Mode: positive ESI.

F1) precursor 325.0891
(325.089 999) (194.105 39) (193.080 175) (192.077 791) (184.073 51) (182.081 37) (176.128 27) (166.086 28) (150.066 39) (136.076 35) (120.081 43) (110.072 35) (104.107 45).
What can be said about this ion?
Ion formula probably C13H18NaO8+. This scan alone may not settle the call. tR 33 s.

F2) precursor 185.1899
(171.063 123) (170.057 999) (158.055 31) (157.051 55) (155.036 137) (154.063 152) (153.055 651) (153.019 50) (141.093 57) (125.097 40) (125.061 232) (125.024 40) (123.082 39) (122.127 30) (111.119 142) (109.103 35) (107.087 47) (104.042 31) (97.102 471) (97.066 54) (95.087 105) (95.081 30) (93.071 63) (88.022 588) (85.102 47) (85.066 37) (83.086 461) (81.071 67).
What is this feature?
Ion C12H25O+, likely [M+H]+ of C12H24O; structure open. Some main peaks are unassigned, so the spectrum may be mixed. tR 24 s.

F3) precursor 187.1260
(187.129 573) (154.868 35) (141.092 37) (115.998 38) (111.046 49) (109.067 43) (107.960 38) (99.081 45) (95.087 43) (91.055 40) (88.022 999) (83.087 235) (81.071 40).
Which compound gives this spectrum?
Ranked ion formulas (unconfirmed): C9H19N2S+ 0.18. tR 16 s.

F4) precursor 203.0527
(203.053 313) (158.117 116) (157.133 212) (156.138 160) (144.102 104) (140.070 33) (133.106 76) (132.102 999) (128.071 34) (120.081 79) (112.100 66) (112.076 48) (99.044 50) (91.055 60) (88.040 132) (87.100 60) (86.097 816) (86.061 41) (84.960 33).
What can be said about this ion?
Ion formula probably C7H8N4NaO2+. This ion alone may not settle the call. Some main peaks are unassigned, so the spectrum may be mixed. tR 35 s.

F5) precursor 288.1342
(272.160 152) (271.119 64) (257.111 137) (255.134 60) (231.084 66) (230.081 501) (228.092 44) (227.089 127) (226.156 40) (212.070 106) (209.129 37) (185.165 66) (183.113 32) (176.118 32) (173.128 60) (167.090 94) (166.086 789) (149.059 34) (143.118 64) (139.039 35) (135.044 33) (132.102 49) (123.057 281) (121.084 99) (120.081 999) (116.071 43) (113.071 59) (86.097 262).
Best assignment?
Ion formula probably C15H18N3O3+. This spectrum alone may not be enough to confirm it. tR 36 s.
Annotated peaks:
- 86.097 C5H12N+
- 113.071 C5H9N2O+
- 116.071 C5H10NO2+
- 120.081 C8H10N+
- 166.086 C9H12NO2+
- 212.070 C13H10NO2+ (C2H8N2O lost)
- 230.081 C13H12NO3+ (C2H6N2 lost)

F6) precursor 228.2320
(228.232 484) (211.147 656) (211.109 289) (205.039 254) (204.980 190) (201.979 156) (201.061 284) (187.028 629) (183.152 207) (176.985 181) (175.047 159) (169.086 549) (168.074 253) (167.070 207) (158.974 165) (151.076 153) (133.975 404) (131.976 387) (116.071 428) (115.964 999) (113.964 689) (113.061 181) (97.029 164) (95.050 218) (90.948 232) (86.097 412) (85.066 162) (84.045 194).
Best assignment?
Ion formula probably C14H30NO+. This scan alone may not settle the call. Some main peaks are unassigned, so the spectrum may be mixed. tR 31 s.

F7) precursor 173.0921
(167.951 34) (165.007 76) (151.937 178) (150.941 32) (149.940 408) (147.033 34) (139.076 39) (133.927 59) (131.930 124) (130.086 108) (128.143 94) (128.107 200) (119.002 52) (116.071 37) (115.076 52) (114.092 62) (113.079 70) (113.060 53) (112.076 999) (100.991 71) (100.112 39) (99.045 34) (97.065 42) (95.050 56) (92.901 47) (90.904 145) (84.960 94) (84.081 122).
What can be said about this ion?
Ion formula probably C7H13N2O3+. This spectrum alone may not be enough to confirm it. tR 32 s.
Annotated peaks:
- 84.081 C5H10N+ (C2H3NO3 lost)
- 95.050 C6H7O+ (CH6N2O2 lost)
- 97.065 C6H9O+ (CH4N2O2 lost)
- 112.076 C6H10NO+ (CH3NO2 lost)
- 113.060 C6H9O2+ (CH4N2O lost)
- 114.092 C6H12NO+ (CHNO2 lost)
- 115.076 C6H11O2+ (CH2N2O lost)
- 130.086 C6H12NO2+ (HNCO lost)

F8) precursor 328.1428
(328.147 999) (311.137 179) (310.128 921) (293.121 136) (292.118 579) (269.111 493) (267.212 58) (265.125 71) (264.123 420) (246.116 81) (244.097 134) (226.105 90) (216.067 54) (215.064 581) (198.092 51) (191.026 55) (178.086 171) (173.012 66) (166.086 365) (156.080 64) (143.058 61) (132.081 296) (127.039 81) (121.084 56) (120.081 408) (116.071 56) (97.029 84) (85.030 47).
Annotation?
Small ions: 132.081 C9H10N+, 127.039 C6H7O3+, 120.081 C8H10N+, 116.071 C5H10NO2+, 97.029 C5H5O2+. Often a marker: 120.081 (phenylalanine immonium); isomers are possible. tR 34 s.

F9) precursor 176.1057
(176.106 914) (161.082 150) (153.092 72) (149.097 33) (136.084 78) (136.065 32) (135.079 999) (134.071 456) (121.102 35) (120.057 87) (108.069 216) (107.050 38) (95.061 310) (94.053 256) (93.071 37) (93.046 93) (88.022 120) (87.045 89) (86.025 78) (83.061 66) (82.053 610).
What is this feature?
Small ions: 161.082 C8H9N4+, 134.071 C7H8N3+. tR 3 s.

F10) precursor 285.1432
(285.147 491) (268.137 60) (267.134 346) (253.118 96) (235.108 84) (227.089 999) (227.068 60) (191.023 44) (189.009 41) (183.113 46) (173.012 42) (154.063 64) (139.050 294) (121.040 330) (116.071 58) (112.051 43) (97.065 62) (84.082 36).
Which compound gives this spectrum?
Mass differences fit H2O to 267.134. Small ions: 139.050 C6H7N2O2+, 116.071 C5H10NO2+, 97.065 C6H9O+. tR 35 s.

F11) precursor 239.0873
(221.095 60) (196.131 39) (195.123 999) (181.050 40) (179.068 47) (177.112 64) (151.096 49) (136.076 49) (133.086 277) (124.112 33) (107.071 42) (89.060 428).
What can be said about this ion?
Small ions: 133.086 C6H13O3+. Often a marker: 133.086 (polyethylene glycol unit); isomers are possible. tR 35 s.

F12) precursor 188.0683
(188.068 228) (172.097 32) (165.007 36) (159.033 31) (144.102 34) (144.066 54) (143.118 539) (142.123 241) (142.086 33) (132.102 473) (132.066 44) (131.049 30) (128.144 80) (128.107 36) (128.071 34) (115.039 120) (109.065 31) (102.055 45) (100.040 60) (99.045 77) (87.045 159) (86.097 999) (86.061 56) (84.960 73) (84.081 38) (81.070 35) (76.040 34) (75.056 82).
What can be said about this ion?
Composition C9H11NNaO2+; not identified further. This ion alone may not settle the call. Some main peaks are unassigned, so the spectrum may be mixed. tR 33 s.

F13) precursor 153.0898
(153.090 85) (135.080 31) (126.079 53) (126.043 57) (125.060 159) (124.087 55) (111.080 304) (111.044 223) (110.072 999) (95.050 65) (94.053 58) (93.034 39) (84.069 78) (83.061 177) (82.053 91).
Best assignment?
Ion C9H13O2+, likely [M+H]+ of C9H12O2; structure open. tR 4 s.

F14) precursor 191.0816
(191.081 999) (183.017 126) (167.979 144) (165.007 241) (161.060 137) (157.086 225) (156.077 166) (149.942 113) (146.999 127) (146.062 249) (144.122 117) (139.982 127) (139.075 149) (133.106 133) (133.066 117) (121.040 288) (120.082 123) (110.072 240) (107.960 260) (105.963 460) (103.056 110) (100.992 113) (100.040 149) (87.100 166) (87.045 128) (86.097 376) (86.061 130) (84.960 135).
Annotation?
Ion formula probably C10H11N2O2+. This spectrum alone may not be enough to confirm it. Some main peaks are unassigned, so the spectrum may be mixed. tR 36 s.

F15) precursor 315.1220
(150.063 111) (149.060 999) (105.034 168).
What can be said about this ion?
Likely Diethylene glycol dibenzoate, O=C(OCCOCCOC(=O)c1ccccc1)c1ccccc1 or a close isomer (C18H18O5, [M+H]+). tR 5 s.
Annotated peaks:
- 105.034 C7H5O+
- 149.060 C9H9O2+
Structure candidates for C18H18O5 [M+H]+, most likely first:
- Diethylene glycol dibenzoate, O=C(OCCOCCOC(=O)c1ccccc1)c1ccccc1 (0.42)
- not listed (0.58)

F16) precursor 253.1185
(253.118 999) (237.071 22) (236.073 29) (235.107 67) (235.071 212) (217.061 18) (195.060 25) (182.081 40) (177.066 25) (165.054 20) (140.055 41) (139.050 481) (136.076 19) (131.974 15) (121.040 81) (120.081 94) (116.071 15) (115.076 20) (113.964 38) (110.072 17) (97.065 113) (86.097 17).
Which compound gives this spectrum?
Ion C12H17N2O4+, likely [M+H]+ of C12H16N2O4; structure open. This scan alone may not settle the call. tR 35 s.
Annotated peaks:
- 97.065 C6H9O+
- 115.076 C6H11O2+
- 120.081 C8H10N+
- 121.040 C6H5N2O+
- 136.076 C8H10NO+
- 139.050 C6H7N2O2+
- 165.054 C9H9O3+ (C3H8N2O lost)
- 177.066 C9H9N2O2+ (C3H8O2 lost)
- 182.081 C9H12NO3+ (C3H5NO lost)
- 253.118 C12H17N2O4+ (precursor)

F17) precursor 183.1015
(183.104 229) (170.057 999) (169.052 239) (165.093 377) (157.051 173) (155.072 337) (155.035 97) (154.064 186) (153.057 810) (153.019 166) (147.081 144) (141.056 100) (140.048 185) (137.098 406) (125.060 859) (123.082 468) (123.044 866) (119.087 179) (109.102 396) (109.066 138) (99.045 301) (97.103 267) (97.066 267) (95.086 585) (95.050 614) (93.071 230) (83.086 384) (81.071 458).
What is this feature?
Ion formula probably C10H15O3+. This spectrum alone may not be enough to confirm it. tR 23 s.

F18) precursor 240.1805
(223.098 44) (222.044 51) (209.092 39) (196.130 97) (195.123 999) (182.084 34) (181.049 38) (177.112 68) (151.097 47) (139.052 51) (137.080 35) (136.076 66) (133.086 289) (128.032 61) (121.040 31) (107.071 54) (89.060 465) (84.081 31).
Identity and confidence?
[M+NH4]+ of C10H22O5, probably 3,6,9,12-Tetraoxatetradecan-1-ol, CCOCCOCCOCCOCCO. Class: Organooxygen compounds. tR 33 s.
Annotated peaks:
- 89.060 C4H9O2+
- 107.071 C4H11O3+ from *OCCOCCO
- 151.097 C6H15O4+ from *OCCOCCOCCO
- 177.112 C8H17O4+ (C2H9NO lost)
- 195.123 C8H19O5+ (C2H7N lost)
Structure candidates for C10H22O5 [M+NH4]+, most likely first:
- 3,6,9,12-Tetraoxatetradecan-1-ol, CCOCCOCCOCCOCCO (0.71)
- not listed (0.29)

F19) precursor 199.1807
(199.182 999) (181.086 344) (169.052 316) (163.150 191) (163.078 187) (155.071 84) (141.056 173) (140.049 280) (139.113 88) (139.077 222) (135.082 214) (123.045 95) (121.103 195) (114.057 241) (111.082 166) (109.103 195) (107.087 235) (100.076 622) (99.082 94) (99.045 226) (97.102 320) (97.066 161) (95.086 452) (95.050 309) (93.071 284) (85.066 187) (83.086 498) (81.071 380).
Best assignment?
Ion formula probably C11H23N2O+. This spectrum alone may not be enough to confirm it. tR 5 s.

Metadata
Organism listed for the study: Homo sapiens
Instrument: Q Exactive
Preparation in this study: Swabs extracted in solvent and analysed by LC-MS/MS on a Q Exactive.
Material: car surface swab
Area: passenger
Title: MS Group 3 through 3
MassIVE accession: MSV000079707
